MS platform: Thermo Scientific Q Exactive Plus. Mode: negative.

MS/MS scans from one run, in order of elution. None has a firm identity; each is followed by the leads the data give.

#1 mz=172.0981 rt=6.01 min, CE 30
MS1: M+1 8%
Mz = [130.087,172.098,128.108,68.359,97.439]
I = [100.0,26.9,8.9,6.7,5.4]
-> [M-H]- of C8H15NO3; a weak lead is N-acetyl-l-leucine, CC(=O)NC(CC(C)C)C(=O)O or something close to it. Class: Carboxylic acids and derivatives.
Fragment ions: 172.098 precursor; 130.087 C6H12NO2- loss of C2H2O; 128.108 C7H14NO- loss of CO2
Chance of each structure for C8H15NO3 [M-H]-: N-acetyl-l-leucine, CC(=O)NC(CC(C)C)C(=O)O (52%); N-Acetyl-allo-isoleucine, CCC(C)C(NC(C)=O)C(=O)O (19%); something else (29%)

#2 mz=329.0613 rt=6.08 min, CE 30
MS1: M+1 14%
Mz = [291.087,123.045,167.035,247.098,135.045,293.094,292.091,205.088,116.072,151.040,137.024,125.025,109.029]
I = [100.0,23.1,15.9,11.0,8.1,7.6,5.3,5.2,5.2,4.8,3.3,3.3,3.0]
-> No annotation.

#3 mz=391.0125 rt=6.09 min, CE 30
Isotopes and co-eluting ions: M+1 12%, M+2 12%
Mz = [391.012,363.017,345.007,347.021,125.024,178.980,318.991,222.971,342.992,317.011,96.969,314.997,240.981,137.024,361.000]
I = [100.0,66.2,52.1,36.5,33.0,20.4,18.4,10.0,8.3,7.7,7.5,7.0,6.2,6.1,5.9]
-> Tentative formulas, best first: C11H12N4O8PS- (score 0.21, explains 91%). Precursor loses CO to 363.017, CO2 to 347.021, CH2O2 to 345.007, C2H2O3 to 317.011.

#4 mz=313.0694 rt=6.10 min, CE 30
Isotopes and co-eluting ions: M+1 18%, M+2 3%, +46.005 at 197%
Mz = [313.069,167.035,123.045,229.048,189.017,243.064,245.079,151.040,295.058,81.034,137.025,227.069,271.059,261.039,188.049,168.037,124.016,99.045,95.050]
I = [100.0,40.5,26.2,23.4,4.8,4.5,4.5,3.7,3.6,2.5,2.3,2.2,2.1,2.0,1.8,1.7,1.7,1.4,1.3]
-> [M+Na-2H]- of C15H16O6; a weak lead is Oc1cc(O)c(CC(O)Cc2ccc(O)c(O)c2)c(O)c1 or something close to it. Another ion of the same compound would help confirm this.
Fragment ions: 313.069 precursor; 295.058 C15H12NaO5- loss of H2O; 271.059 C13H12NaO5- loss of C2H2O; 261.039 C11H10NaO6- loss of C4H4; 243.064 C12H12NaO4- loss of C3H2O2; 229.048 C11H10NaO4- loss of C4H4O2; 227.069 C12H12NaO3- loss of C3H2O3; 189.017 C8H6NaO4-; 167.035 C8H7O4-; 151.040 C8H7O3-; 137.025 C7H5O3-; 123.045 C7H7O2-; 81.034 C5H5O-

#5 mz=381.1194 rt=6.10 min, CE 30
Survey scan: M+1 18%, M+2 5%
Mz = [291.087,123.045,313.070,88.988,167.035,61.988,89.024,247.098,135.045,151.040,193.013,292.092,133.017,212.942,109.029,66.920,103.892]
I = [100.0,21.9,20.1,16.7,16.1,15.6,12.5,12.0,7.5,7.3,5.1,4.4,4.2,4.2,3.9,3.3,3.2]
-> Tentative composition C18H21O9-.
Fragment ions: 291.087 C15H15O6- loss of C3H6O3; 247.098 C14H15O4-; 193.013 C9H5O5-; 167.035 C8H7O4-; 151.040 C8H7O3-; 135.045 C8H7O2-; 123.045 C7H7O2-; 89.024 C3H5O3-; 88.988 C2HO4-

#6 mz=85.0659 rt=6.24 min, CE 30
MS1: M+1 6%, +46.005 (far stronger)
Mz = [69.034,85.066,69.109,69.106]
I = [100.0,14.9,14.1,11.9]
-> C5H9O-; most likely C5H10O as [M-H]-. No structure assigned. A better scan would help confirm this.
Fragment ions: 85.066 precursor; 69.034 C4H5O- loss of CH4
Chance of each structure for C5H10O [M-H]-: PRENOL, CC(C)=CCO (10%); 1-Penten-3-ol, C=CC(O)CC (3%); something else (87%)

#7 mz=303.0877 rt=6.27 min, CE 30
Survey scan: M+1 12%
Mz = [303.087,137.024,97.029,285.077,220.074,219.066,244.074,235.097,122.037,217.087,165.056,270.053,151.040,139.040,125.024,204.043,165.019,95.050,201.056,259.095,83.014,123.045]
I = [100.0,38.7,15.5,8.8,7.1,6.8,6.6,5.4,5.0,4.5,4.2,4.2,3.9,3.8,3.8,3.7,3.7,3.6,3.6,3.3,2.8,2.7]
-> [M-H]- of C16H16O6; a weak lead is Symplocosidin, COc1cc(C2Oc3cc(O)cc(O)c3CC2O)ccc1O or something close to it.
Fragment ions: 303.087 precursor; 285.077 C16H13O5- loss of H2O; 270.053 C15H10O5-•; 244.074 C14H12O4-•; 220.074 C12H12O4-•; 219.066 C12H11O4- loss of C4H4O2; 217.087 C13H13O3- loss of C3H2O3; 201.056 C12H9O3-; 165.056 C9H9O3-; 165.019 C8H5O4-; 151.040 C8H7O3-; 139.040 C7H7O3-; 137.024 C7H5O3-; 125.024 C6H5O3-; 123.045 C7H7O2-; 122.037 C7H6O2-•; 97.029 C5H5O2-; 95.050 C6H7O-; 83.014 C4H3O2-
Chance of each structure for C16H16O6 [M-H]-: Symplocosidin, COc1cc(C2Oc3cc(O)cc(O)c3CC2O)ccc1O (17%); 4'-O-Methylcatechin, COc1ccc(C2Oc3cc(O)cc(O)c3CC2O)cc1O (17%); something else (66%)

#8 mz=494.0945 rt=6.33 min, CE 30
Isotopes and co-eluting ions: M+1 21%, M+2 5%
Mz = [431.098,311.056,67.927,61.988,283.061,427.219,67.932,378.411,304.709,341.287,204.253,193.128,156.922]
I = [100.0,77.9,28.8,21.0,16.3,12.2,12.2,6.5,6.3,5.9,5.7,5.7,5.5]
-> Tentative formulas, best first: C21H20NO13- (score 0.93, explains 50%). Assuming C21H20NO13-: fragments: 311.056 C17H11O6-, 283.061 C16H11O5-.

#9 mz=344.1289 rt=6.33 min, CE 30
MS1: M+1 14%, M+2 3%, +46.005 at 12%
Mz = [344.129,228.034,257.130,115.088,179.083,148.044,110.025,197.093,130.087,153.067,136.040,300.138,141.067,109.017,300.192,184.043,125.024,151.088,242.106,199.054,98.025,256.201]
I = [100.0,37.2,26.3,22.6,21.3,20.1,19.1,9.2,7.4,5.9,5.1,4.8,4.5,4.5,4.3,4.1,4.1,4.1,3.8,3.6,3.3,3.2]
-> Precursor loses CO2 to 300.138.

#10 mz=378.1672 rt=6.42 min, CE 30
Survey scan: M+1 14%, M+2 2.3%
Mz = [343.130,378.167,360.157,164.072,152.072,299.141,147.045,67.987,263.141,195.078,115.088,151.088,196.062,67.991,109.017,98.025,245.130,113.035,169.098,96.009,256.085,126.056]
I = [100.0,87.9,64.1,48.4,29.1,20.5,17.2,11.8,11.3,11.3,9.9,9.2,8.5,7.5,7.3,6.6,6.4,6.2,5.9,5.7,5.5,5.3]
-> [M-H]- of C18H25N3O6; a weak lead is Asp-Val-Phe, CC(C)C(NC(=O)C(N)CC(=O)O)C(=O)NC(Cc1ccccc1)C(=O)O or something close to it.
Fragment ions: 378.167 precursor; 360.157 C18H22N3O5- loss of H2O; 343.130 C18H19N2O5- loss of H2O + NH3; 299.141 C17H19N2O3- loss of CH5NO3; 245.130 C14H17N2O2-; 196.062 C9H10NO4-; 195.078 C9H11N2O3-; 169.098 C8H13N2O2-; 164.072 C9H10NO2-; 152.072 C8H10NO2-; 151.088 C8H11N2O-; 147.045 C9H7O2-; 126.056 C6H8NO2-; 115.088 C5H11N2O-; 113.035 C4H5N2O2-; 98.025 C4H4NO2-; 96.009 C4H2NO2-
Chance of each structure for C18H25N3O6 [M-H]-: Asp-Val-Phe, CC(C)C(NC(=O)C(N)CC(=O)O)C(=O)NC(Cc1ccccc1)C(=O)O (65%); something else (35%)

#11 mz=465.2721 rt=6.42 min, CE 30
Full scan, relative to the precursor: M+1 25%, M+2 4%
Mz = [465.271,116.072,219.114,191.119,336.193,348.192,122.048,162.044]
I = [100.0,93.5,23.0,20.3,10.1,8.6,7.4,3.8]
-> Tentative composition C23H37N4O6-.
Fragment ions: 465.271 precursor; 348.192 C18H26N3O4-; 336.193 C17H26N3O4-; 219.114 C12H15N2O2-; 191.119 C11H15N2O-; 116.072 C5H10NO2-

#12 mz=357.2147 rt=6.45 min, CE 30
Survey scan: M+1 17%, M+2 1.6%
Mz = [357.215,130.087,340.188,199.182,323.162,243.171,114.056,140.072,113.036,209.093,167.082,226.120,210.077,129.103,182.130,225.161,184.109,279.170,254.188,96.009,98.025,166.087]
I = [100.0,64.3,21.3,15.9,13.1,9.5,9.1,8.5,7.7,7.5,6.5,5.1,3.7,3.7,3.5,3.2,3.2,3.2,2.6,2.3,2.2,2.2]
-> C16H29N4O5-; most likely C16H30N4O5 as [M-H]-. No structure assigned.
Fragment ions: 357.215 precursor; 340.188 C16H26N3O5- loss of NH3; 279.170 C15H23N2O3- loss of CH6N2O2; 254.188 C13H24N3O2-; 243.171 C12H23N2O3-; 226.120 C10H16N3O3-; 225.161 C12H21N2O2-; 210.077 C10H12NO4-; 209.093 C10H13N2O3-; 199.182 C11H23N2O-; 184.109 C8H14N3O2-; 182.130 C9H16N3O-; 167.082 C8H11N2O2-; 140.072 C7H10NO2-; 130.087 C6H12NO2-; 129.103 C6H13N2O-; 114.056 C5H8NO2-; 113.036 C4H5N2O2-
Chance of each structure for C16H30N4O5 [M-H]-: Asn-Ile-Ile, CCC(C)C(NC(=O)C(NC(=O)C(N)CC(N)=O)C(C)CC)C(=O)O (6%); Asn-Leu-Leu, CC(C)CC(NC(=O)C(CC(C)C)NC(=O)C(N)CC(N)=O)C(=O)O (6%); Asn-Ile-Leu, CCC(C)C(NC(=O)C(N)CC(N)=O)C(=O)NC(CC(C)C)C(=O)O (5%); something else (83%)

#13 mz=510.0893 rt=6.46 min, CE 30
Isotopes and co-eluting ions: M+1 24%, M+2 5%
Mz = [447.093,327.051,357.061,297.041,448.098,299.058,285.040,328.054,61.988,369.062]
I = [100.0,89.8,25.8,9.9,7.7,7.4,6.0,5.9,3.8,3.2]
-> Tentative composition C21H20NO14-.
Fragment ions: 357.061 C18H13O8-; 327.051 C17H11O7-; 297.041 C16H9O6-; 285.040 C15H9O6-

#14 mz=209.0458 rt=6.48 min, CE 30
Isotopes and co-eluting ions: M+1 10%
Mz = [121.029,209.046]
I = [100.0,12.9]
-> [M-H]- of C10H10O5; a weak lead is 4-[(2-hydroxyethoxy)carbonyl]benzoic acid, O=C(O)c1ccc(C(=O)OCCO)cc1 or something close to it.
Fragment ions: 209.046 precursor; 121.029 C7H5O2- loss of C3H4O3
Chance of each structure for C10H10O5 [M-H]-: 4-[(2-hydroxyethoxy)carbonyl]benzoic acid, O=C(O)c1ccc(C(=O)OCCO)cc1 (46%); something else (54%)

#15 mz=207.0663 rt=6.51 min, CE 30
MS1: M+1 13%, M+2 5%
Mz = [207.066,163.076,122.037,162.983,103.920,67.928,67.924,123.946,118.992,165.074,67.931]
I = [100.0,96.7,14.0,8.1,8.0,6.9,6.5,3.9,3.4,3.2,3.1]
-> C11H11O4-; most likely C11H12O4 as [M-H]-. No structure assigned. A better scan would help confirm this.
Fragment ions: 207.066 precursor; 163.076 C10H11O2- loss of CO2; 122.037 C7H6O2-•

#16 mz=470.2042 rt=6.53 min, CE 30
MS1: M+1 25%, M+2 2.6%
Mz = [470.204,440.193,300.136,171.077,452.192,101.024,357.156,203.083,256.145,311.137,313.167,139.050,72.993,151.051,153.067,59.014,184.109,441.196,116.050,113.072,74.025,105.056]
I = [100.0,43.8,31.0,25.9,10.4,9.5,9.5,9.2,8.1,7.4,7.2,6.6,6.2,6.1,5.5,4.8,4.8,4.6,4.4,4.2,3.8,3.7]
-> Precursor loses H2O to 452.192, CH2O to 440.193.

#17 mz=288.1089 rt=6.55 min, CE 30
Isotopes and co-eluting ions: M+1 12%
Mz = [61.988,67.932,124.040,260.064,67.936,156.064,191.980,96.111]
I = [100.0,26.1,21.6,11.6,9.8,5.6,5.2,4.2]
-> Tentative composition C12H18NO7-.
Fragment ions: 124.040 C6H6NO2-

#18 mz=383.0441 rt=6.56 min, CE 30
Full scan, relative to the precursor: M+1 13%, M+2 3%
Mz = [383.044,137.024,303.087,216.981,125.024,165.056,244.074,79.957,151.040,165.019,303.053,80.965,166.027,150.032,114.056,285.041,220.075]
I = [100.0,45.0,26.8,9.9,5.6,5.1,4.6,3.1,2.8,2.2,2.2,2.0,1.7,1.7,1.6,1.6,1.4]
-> [M-H]- of C16H16O9S; a weak lead is 3'-Methylepicatechin-4'-sulfate, COc1cc(C2Oc3cc(O)cc(O)c3CC2O)ccc1OS(=O)(=O)O or something close to it. Class: Flavonoids.
Fragment ions: 383.044 precursor; 303.087 C16H15O6- loss of SO3; 244.074 C14H12O4-•; 216.981 C7H5O6S-; 165.056 C9H9O3-; 165.019 C8H5O4-; 151.040 C8H7O3-; 137.024 C7H5O3-; 125.024 C6H5O3-; 80.965 HO3S-

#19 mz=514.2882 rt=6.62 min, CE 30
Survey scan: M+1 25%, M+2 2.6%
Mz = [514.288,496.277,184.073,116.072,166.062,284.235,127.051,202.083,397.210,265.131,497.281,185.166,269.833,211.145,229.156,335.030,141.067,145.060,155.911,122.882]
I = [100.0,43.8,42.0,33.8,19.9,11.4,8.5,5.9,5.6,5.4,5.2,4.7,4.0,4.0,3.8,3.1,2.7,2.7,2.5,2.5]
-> Precursor loses H2O to 496.277.

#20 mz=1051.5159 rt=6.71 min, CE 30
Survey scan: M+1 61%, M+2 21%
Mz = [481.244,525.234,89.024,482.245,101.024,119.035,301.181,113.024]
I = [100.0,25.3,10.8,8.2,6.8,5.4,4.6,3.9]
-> No annotation.

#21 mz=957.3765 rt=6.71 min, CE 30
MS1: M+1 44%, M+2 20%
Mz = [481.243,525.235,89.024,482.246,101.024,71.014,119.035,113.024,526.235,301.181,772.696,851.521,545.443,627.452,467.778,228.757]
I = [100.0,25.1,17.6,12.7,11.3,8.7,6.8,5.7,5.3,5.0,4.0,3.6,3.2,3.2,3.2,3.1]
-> Unknown.

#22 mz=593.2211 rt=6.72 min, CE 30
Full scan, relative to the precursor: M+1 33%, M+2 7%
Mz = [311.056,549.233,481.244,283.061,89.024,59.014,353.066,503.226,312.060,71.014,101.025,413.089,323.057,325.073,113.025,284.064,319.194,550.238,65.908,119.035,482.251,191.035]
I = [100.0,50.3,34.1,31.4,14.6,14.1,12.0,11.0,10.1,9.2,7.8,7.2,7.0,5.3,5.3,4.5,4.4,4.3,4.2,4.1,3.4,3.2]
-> Unknown.
